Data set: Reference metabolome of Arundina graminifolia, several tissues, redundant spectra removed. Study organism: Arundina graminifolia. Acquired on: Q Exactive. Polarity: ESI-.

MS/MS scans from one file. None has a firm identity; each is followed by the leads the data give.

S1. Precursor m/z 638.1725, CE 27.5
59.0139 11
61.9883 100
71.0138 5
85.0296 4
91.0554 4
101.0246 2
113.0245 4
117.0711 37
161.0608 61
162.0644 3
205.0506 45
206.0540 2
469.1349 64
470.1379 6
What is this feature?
Fragments with one fitting formula: 117.0711 C9H9-, 59.0139 C2H3O2-. Formula candidates: C28H32NO16- (score 0.88, explains 90%).

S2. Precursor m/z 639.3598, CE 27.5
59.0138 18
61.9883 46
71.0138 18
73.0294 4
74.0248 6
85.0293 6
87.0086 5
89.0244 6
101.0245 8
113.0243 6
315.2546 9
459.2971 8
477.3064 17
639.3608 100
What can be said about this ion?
Mass differences fit C6H12O6 to 459.2971, C12H20O10 to 315.2546. The ion is C30H55O14-.

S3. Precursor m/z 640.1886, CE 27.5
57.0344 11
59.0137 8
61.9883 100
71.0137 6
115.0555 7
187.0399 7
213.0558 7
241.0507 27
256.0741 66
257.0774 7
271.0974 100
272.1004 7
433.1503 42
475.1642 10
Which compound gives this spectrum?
Fragments with one fitting formula: 115.0555 C9H7-, 71.0137 C3H3O2-, 59.0137 C2H3O2-, 57.0344 C3H5O-.

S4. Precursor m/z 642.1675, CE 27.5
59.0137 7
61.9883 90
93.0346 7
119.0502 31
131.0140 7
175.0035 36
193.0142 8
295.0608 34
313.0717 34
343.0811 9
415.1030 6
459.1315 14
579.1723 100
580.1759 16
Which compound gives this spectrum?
Fragments with one fitting formula: 119.0502 C8H7O-, 93.0346 C6H5O-, 59.0137 C2H3O2-.

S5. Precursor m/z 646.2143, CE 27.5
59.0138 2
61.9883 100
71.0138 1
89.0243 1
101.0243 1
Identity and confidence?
Formula candidates: C31H36NO14- (score 0.81, explains 100%).

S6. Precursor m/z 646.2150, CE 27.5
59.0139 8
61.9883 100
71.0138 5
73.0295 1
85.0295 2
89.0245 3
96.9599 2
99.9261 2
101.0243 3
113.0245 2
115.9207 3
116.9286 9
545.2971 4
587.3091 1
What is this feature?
Fragments with one fitting formula: 71.0138 C3H3O2-, 59.0139 C2H3O2-. Formula candidates: C31H36NO14- (score 0.76, explains 69%).

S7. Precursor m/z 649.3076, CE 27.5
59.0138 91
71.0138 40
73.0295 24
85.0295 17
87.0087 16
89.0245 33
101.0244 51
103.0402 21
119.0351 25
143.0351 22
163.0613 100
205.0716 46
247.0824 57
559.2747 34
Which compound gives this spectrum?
C30H49O15-; most likely C30H50O15 as [M-H]-. No structure assigned.

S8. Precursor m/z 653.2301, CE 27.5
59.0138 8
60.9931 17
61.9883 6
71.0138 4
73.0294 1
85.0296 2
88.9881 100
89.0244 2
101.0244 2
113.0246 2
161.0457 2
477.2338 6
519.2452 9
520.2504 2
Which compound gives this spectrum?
Tentative composition C27H41O18-.

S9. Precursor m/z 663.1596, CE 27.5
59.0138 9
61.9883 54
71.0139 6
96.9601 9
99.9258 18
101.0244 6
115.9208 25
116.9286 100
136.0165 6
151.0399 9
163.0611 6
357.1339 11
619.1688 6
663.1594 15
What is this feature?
Fragments with one fitting formula: 151.0399 C8H7O3-, 101.0244 C4H5O3-, 71.0139 C3H3O2-, 59.0138 C2H3O2-.

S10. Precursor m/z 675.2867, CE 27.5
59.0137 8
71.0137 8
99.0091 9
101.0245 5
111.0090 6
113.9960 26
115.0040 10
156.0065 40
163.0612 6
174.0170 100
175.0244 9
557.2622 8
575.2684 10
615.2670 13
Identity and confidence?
Mass differences fit C2H4O2 to 615.2670. Tentative composition C31H47O16-.

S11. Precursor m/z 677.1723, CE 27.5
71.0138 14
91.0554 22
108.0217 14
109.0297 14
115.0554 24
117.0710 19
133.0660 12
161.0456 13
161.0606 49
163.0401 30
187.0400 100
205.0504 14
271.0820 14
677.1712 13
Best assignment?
Tentative composition C31H33O17-.

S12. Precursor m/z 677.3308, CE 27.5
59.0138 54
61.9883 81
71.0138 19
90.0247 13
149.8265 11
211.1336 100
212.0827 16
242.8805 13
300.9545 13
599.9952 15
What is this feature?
Fragments with one fitting formula: 71.0138 C3H3O2-, 59.0138 C2H3O2-.

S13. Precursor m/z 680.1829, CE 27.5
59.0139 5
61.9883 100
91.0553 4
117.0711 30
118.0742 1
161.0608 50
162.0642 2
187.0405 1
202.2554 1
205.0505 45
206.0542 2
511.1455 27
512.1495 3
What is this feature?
Fragments with one fitting formula: 117.0711 C9H9-, 59.0139 C2H3O2-.

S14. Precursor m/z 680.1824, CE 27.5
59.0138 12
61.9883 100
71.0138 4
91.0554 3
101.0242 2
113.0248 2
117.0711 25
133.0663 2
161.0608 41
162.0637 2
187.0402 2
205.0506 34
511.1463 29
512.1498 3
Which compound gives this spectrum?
Fragments with one fitting formula: 117.0711 C9H9-, 59.0138 C2H3O2-.

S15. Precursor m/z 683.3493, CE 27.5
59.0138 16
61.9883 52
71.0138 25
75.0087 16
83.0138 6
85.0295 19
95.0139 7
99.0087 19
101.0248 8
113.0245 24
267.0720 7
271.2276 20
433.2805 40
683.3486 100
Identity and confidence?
Fragments with one fitting formula: 113.0245 C5H5O3-, 101.0248 C4H5O3-, 99.0087 C4H3O3-, 95.0139 C5H3O2-, 85.0295 C4H5O2-, 75.0087 C2H3O3-, 71.0138 C3H3O2-, 59.0138 C2H3O2-.
